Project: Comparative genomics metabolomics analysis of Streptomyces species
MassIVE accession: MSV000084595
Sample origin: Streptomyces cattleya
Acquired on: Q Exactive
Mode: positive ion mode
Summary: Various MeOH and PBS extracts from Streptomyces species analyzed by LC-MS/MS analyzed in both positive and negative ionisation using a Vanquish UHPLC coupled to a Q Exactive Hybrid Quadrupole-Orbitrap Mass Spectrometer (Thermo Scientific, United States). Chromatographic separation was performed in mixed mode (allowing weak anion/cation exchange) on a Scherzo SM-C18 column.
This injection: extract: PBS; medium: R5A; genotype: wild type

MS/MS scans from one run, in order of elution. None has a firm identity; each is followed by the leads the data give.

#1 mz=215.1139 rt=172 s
{70.066,90 (C4H8N+) / 72.081,167 (C4H10N+) / 84.056,291 (C3H6N3+) / 88.076,351 (C4H10NO+) / 115.087,1000 (C5H11N2O+) / 116.071,308 (C5H10NO2+ loss of C3H5N3O) / 130.050,93 (C5H8NO3+ loss of C3H7N3) / 171.124,91 (C7H15N4O+ loss of CO2) / 173.092,81 (C7H13N2O3+ loss of CH2N2) / 215.116,68 (C8H15N4O3+ (precursor))}
Interpretation: C8H15N4O3+; most likely C8H14N4O3 as [M+H]+. No structure assigned. (p = 0.86)

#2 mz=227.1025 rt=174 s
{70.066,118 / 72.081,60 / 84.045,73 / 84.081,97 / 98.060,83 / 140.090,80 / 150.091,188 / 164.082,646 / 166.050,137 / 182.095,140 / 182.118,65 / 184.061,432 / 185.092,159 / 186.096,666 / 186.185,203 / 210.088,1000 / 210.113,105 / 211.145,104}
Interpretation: Ion formula C10H15N2O4+; adduct and structure open. This scan alone may not settle the call. Some main peaks are unassigned, so the spectrum may be mixed.

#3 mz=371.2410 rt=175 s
{70.066,44 (C4H8N+) / 84.081,41 (C5H10N+) / 118.087,871 (C5H12NO2+) / 194.129,57 (C10H16N3O+) / 195.113,423 (C10H15N2O2+) / 254.161,1000 (C11H20N5O2+)}
Interpretation: C16H31N6O4+; most likely C16H30N6O4 as [M+H]+. No structure assigned. This scan alone may not settle the call. (p = 0.72).
Candidates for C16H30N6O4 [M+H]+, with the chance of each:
- Arg-Val-Pro, CC(C)C(NC(=O)C(N)CCCN=C(N)N)C(=O)N1CCCC1C(=O)O 51%
- none of these 49%

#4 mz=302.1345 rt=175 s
{70.066,203 (C4H8N+) / 72.082,886 (C4H10N+) / 84.082,123 (C5H10N+) / 86.097,115 (C5H12N+) / 88.040,91 (C3H6NO2+) / 110.072,155 (C5H8N3+) / 128.071,85 (C6H10NO2+) / 141.102,113 (C7H13N2O+) / 143.118,120 (C7H15N2O+) / 146.027,101 / 158.081,169 (C7H12NO3+) / 159.085,162 / 170.082,88 (C8H12NO3+) / 185.071,92 (C11H9N2O+) / 187.108,1000 (C8H15N2O3+) / 215.103,198 (C9H15N2O4+ loss of C3H5NO2) / 244.044,76 / 258.123,112}
Interpretation: Best ion formula, uncertain: C12H20N3O6+. (p = 0.58)

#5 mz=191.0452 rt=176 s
{85.065,42 / 92.050,122 (C6H6N+ loss of C3HNO3) / 105.034,177 (C7H5O+ loss of C2H2N2O2) / 120.045,975 (C7H6NO+ loss of C2HNO2) / 148.039,806 (C8H6NO2+ loss of HNCO) / 163.050,250 (C8H7N2O2+ loss of CO) / 166.050,139 / 191.045,1000 (C9H7N2O3+ (precursor))}
Interpretation: C9H7N2O3+; most likely C9H6N2O3 as [M+H]+. No structure assigned. (p = 0.79)

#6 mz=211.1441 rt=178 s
{70.066,215 (C4H8N+) / 82.066,17 (C5H8N+) / 86.097,229 (C5H12N+) / 87.045,32 (C4H7O2+) / 98.061,93 (C5H8NO+) / 107.061,38 (C6H7N2+) / 114.092,36 (C6H12NO+ loss of C5H7NO) / 138.128,48 (C9H16N+ loss of C2H3NO2) / 147.092,56 (C9H11N2+ loss of C2H8O2) / 149.107,102 (C9H13N2+ loss of C2H6O2) / 155.154,22 (C9H19N2+ loss of C2O2) / 163.123,103 (C10H15N2+ loss of CH4O2) / 167.082,21 (C8H11N2O2+ loss of C3H8) / 175.087,71 / 183.149,60 (C10H19N2O+ loss of CO) / 193.097,367 / 193.134,65 (C11H17N2O+ loss of H2O) / 211.144,1000 (C11H19N2O2+ (precursor))}
Interpretation: Ion formula C11H19N2O2+; adduct and structure open. Likely class: Carboxylic acids and derivatives. (p = 1.00)

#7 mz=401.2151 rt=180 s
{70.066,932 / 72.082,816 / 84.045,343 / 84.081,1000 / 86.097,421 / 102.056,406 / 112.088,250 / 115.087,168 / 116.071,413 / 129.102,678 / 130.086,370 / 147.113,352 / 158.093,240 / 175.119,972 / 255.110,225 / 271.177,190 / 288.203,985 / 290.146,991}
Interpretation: Low-mass fragments fit 158.093 C6H12N3O2+, 147.113 C6H15N2O2+, 130.086 C6H12NO2+, 129.102 C6H13N2O+, 116.071 C5H10NO2+, 115.087 C5H11N2O+, 112.088 C5H10N3+, 102.056 C4H8NO2+, 84.081 C5H10N+, 84.045 C4H6NO+. Commonly read as 84.081 (lysine or pipecolate immonium), 84.045 (glutamate or glutamine fragment), though other structures fit. No confident formula. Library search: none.

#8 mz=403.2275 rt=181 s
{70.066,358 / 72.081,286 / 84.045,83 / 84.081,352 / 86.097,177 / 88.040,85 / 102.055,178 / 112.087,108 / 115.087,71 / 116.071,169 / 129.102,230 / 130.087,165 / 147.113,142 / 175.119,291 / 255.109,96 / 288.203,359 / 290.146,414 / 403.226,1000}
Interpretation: Low-mass fragments fit 147.113 C6H15N2O2+, 130.087 C6H12NO2+, 129.102 C6H13N2O+, 116.071 C5H10NO2+, 115.087 C5H11N2O+, 112.087 C5H10N3+, 102.055 C4H8NO2+, 86.097 C5H12N+, 84.081 C5H10N+, 84.045 C4H6NO+, 72.081 C4H10N+. Commonly read as 86.097 (leucine or isoleucine immonium), 84.081 (lysine or pipecolate immonium), 84.045 (glutamate or glutamine fragment), though other structures fit. No confident formula. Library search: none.

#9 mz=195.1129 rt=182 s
{70.066,783 (C4H8N+) / 72.081,681 (C4H10N+) / 87.045,138 (C4H7O2+) / 98.060,247 (C5H8NO+ loss of C5H7NO) / 111.092,284 (C6H11N2+ loss of C4H4O2) / 113.071,1000 (C5H9N2O+ loss of C5H6O) / 123.055,133 (C6H7N2O+ loss of C4H8O) / 124.112,199 (C8H14N+ loss of C2HNO2) / 125.071,223 (C6H9N2O+ loss of C4H6O) / 137.072,150 (C7H9N2O+ loss of C3H6O) / 138.064,185 / 151.032,179 / 151.086,279 (C8H11N2O+ loss of C2H4O) / 153.066,646 (C7H9N2O2+ loss of C3H6) / 169.134,351 / 179.081,292 (C9H11N2O2+ loss of CH4) / 179.118,209 / 180.102,254}
Interpretation: Best ion formula, uncertain: C10H15N2O2+. (p = 0.87).
Candidates, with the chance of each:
- Butobarbital, CCCCC1(CC)C(=O)NC(=O)NC1=O as [M+H-H2O]+ 24%
- O=C1C2CCCN2C(=O)C2CCCN12 as [M+H]+ 12%
- none of these 64%

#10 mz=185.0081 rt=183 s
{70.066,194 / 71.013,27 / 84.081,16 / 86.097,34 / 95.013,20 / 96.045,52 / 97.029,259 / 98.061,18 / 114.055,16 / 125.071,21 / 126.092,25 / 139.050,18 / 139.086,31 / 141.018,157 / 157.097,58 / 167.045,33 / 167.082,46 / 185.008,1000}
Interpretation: Precursor loses CO2 to 141.018. Low-mass fragments fit 97.029 C5H5O2+, 95.013 C5H3O2+, 71.013 C3H3O2+. No confident formula. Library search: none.

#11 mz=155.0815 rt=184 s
{70.066,277 (C4H8N+ loss of C3H3NO2) / 71.050,25 (C4H7O+ loss of C3H4N2O) / 81.034,35 (C5H5O+ loss of C2H6N2O) / 82.066,108 (C5H8N+ loss of C2H3NO2) / 84.045,16 (C4H6NO+ loss of C3H5NO) / 85.040,16 (C3H5N2O+ loss of C4H6O) / 98.061,14 (C5H8NO+ loss of C2H3NO) / 99.045,16 (C5H7O2+ loss of C2H4N2) / 99.092,73 (C5H11N2+ loss of C2O2) / 109.029,18 (C6H5O2+ loss of CH6N2) / 127.039,14 / 127.087,210 (C6H11N2O+ loss of CO) / 137.023,23 / 155.081,1000 (C7H11N2O2+ (precursor))}
Interpretation: [M+H]+ of C7H10N2O2; probably Cyclo-prolylglycine, O=C1NCC(=O)N2CCCC12 or a near isomer. Likely class: Carboxylic acids and derivatives. (p = 0.89).
Candidates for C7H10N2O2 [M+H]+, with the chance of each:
- Cyclo-prolylglycine, O=C1NCC(=O)N2CCCC12 89%
- none of these 11%

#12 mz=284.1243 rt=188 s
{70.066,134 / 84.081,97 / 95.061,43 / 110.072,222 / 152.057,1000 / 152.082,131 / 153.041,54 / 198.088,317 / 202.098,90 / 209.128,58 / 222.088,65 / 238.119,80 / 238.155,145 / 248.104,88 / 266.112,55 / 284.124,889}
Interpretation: C12H18N3O5+; most likely C12H17N3O5 as [M+H]+. No structure assigned.

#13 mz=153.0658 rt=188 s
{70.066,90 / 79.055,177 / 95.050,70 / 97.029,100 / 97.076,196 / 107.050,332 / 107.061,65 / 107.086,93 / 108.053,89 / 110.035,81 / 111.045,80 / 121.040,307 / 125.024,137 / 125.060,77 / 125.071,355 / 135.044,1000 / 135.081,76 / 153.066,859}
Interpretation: C7H9N2O2+; most likely C7H8N2O2 as [M+H]+. No structure assigned.

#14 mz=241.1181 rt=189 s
{70.066,317 (C4H8N+) / 82.066,135 (C5H8N+) / 84.045,856 (C4H6NO+) / 84.081,188 (C5H10N+) / 86.097,1000 (C5H12N+) / 102.055,121 (C4H8NO2+) / 114.055,143 (C5H8NO2+) / 121.065,657 (C8H9O+) / 128.071,152 (C6H10NO2+) / 129.066,206 (C5H9N2O2+) / 132.102,257 (C6H14NO2+) / 177.055,110 (C10H9O3+ loss of CH8N2O) / 179.081,316 (C9H11N2O2+ loss of C2H6O2) / 179.117,165 (C10H15N2O+ loss of CH2O3) / 180.102,112 (C10H14NO2+ loss of CH3NO2) / 197.128,634 (C10H17N2O2+ loss of CO2) / 198.113,132 (C10H16NO3+ loss of HNCO) / 225.123,465}
Interpretation: Best ion formula, uncertain: C11H17N2O4+. (p = 0.56)

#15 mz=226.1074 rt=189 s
{70.066,144 (C4H8N+) / 84.045,112 (C4H6NO+) / 84.081,130 (C5H10N+) / 86.097,94 (C5H12N+) / 98.060,91 (C5H8NO+) / 150.091,117 (C9H12NO+ loss of C2H4O3) / 166.050,406 (C8H8NO3+ loss of C3H8O) / 172.018,270 / 182.046,215 (C8H8NO4+ loss of C3H8) / 182.081,110 (C9H12NO3+ loss of C2H4O) / 182.097,235 / 182.117,107 (C10H16NO2+ loss of CO2) / 184.061,1000 (C8H10NO4+ loss of C3H6) / 186.095,149 / 186.185,453 / 210.041,424 / 210.113,101 / 211.145,98}
Interpretation: C11H16NO4+; most likely C11H15NO4 as [M+H]+. No structure assigned. (p = 0.80)
